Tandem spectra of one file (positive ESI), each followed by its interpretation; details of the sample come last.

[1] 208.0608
40-100%: [162.055 [C9H8NO2+]]
10-40%: [163.058 208.060 [precursor]]
0-10%: [70.065 72.081 84.081 86.096 105.070 119.086 120.081 [C8H10N+] 134.060 140.034 143.086 147.081 148.066 148.112 149.060 [C9H9O2+] 149.107 156.077 163.028 187.008 190.076]
Annotation: C10H10NO4+; most likely C10H9NO4 as [M+H]+. No structure assigned. Retention time: 1.2 min.
Chance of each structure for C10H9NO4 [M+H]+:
  O=C1NC(C(=O)O)Cc2ccc(O)cc21, p=6%
  JS-1, O=C(O)C1Cc2cc(O)c(O)cc2C=N1, p=4%
  other, p=90%

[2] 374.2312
40-100%: [86.096 [C5H12N+]]
10-40%: [72.081 [C4H10N+] 199.181 [C11H23N2O+] 227.175 [C12H23N2O2+]]
0-10%: [70.065 [C4H8N+] 84.044 [C4H6NO+] 84.081 [C5H10N+] 87.100 101.071 102.055 [C4H8NO2+] 116.071 [C5H10NO2+] 129.102 [C6H13N2O+] 130.050 [C5H8NO3+] 130.086 132.102 143.118 147.077 [C5H11N2O3+] 147.113 148.061 [C5H10NO4+] 200.184 217.082 261.144 [C11H21N2O5+]]
Annotation: [M+H]+ of C17H31N3O6; a weak lead is Ile-Ile-Glu, CCC(C)C(N)C(=O)NC(C(=O)NC(CCC(=O)O)C(=O)O)C(C)CC or something close to it. Retention time: 1.2 min.
Chance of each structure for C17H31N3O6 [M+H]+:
  Ile-Ile-Glu, CCC(C)C(N)C(=O)NC(C(=O)NC(CCC(=O)O)C(=O)O)C(C)CC, p=16%
  Leu-Leu-Glu, CC(C)CC(N)C(=O)NC(CC(C)C)C(=O)NC(CCC(=O)O)C(=O)O, p=10%
  Ile-Leu-Glu, CCC(C)C(N)C(=O)NC(CC(C)C)C(=O)NC(CCC(=O)O)C(=O)O, p=7%
  Leu-Ile-Glu, CCC(C)C(NC(=O)C(N)CC(C)C)C(=O)NC(CCC(=O)O)C(=O)O, p=5%
  other, p=62%

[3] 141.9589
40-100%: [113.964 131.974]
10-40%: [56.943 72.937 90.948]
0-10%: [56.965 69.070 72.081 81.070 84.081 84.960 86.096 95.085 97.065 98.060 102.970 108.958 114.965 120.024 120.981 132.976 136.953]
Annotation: Reads as inorganic or metal-containing ion. Retention time: 1.3 min.

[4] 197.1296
40-100%: [72.081 [C4H10N+] 74.097 [C4H12N+] 84.081 [C5H10N+] 86.096 [C5H12N+] 120.081 [C8H10N+] 129.102 [C6H13N2O+] 137.024 152.071 [C8H10NO2+] 197.129 [precursor]]
10-40%: [70.066 [C4H8N+] 93.071 [C7H9+] 108.044 [C6H6NO+] 109.065 [C7H9O+] 110.060 [C6H8NO+] 125.073 136.076 [C8H10NO+] 137.061 151.088 153.104 166.086 [C9H12NO2+] 179.082 180.065]
Annotation: Tentative composition C10H17N2O2+. Retention time: 1.3 min.

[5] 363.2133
40-100%: [86.096 [C5H12N+] 309.180 [C16H25N2O4+]]
10-40%: [70.065 [C4H8N+] 72.081 [C4H10N+] 86.060 [C4H8NO+] 128.107 [C7H14NO+] 132.102 [C6H14NO2+] 150.091 [C9H12NO+] 164.107 [C10H14NO+] 186.113 [C9H16NO3+] 200.128 [C10H18NO3+] 203.139 [C9H19N2O3+] 217.137 245.150 [C11H21N2O4+] 263.175 [C15H23N2O2+] 310.183]
0-10%: [84.081 [C5H10N+] 104.053 152.107 [C9H14NO+] 166.123 [C10H16NO+] 281.149 [C14H21N2O4+] 327.191 [C16H27N2O5+]]
Annotation: C16H31N2O7+; most likely C16H30N2O7 as [M+H]+. No structure assigned. Retention time: 1.3 min.

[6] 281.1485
40-100%: [72.081 [C4H10N+] 86.096 [C5H12N+] 120.081 [C8H10N+]]
10-40%: [70.065 [C4H8N+] 84.081 [C5H10N+] 118.032 129.102 [C6H13N2O+] 130.086 [C6H12NO2+] 136.076 [C8H10NO+] 147.113 [C6H15N2O2+] 166.086 [C9H12NO2+] 182.081 [C9H12NO3+]]
0-10%: [55.055 [C4H7+] 74.060 [C3H8NO+] 84.044 [C4H6NO+] 88.039 [C3H6NO2+] 104.053 110.071 116.071 [C5H10NO2+] 136.062 162.022 165.055 [C9H9O3+]]
Annotation: Likely Val-Tyr, CC(C)C(N)C(=O)NC(Cc1ccc(O)cc1)C(=O)O or a close isomer (C14H20N2O4, [M+H]+). Class: Carboxylic acids and derivatives. Retention time: 1.3 min.
Chance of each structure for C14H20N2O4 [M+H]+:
  Val-Tyr, CC(C)C(N)C(=O)NC(Cc1ccc(O)cc1)C(=O)O, p=43%
  other, p=57%

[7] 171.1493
40-100%: [84.081 [C5H10N+] 89.071 [C3H9N2O+] 126.092 [C7H12NO+] 154.086 171.149 [precursor]]
10-40%: [55.055 [C4H7+] 70.065 [C4H8N+] 72.045 [C3H6NO+] 72.081 [C4H10N+] 81.070 [C6H9+] 83.086 [C6H11+] 86.096 [C5H12N+] 98.096 [C6H12N+] 100.112 [C6H14N+] 109.065 112.076 [C6H10NO+] 125.060 127.077 148.977 150.014 163.028 167.050]
Annotation: Tentative composition C9H19N2O+. Retention time: 1.2 min.
Chance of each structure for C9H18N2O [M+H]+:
  3-Cyclohexyl-1,1-dimethylurea, CN(C)C(=O)NC1CCCCC1, p=11%
  other, p=89%

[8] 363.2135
40-100%: [86.096 [C5H12N+] 309.180 [C16H25N2O4+]]
10-40%: [72.081 [C4H10N+] 86.060 [C4H8NO+] 128.107 [C7H14NO+] 132.102 [C6H14NO2+] 150.091 [C9H12NO+] 164.107 [C10H14NO+] 166.123 [C10H16NO+] 200.128 [C10H18NO3+] 203.139 [C9H19N2O3+] 245.150 [C11H21N2O4+] 263.175 [C15H23N2O2+] 310.183 327.191 [C16H27N2O5+]]
0-10%: [70.065 [C4H8N+] 84.081 [C5H10N+] 96.044 [C5H6NO+] 182.118 [C10H16NO2+] 186.112 [C9H16NO3+] 281.149 [C14H21N2O4+] 345.202 [C16H29N2O6+]]
Annotation: C16H31N2O7+; most likely C16H30N2O7 as [M+H]+. No structure assigned. Retention time: 1.1 min.

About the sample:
Organism: Mus musculus
MS platform: Q-Exactive
Preparation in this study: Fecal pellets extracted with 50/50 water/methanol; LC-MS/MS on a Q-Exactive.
Dose: 8 weeks
Treatment: room air control
Genotype: LDLR knockout
Time: collection 1
Material: feces
Latitude and longitude as deposited: 32.84 N, 117.26 W
Extract: 50/50 water/methanol
Medium: high-fat diet
Setting: On counter
Cage: 4
Project: Mouse Fecal Metabolites
Tags: Mouse, Fecal, Feces
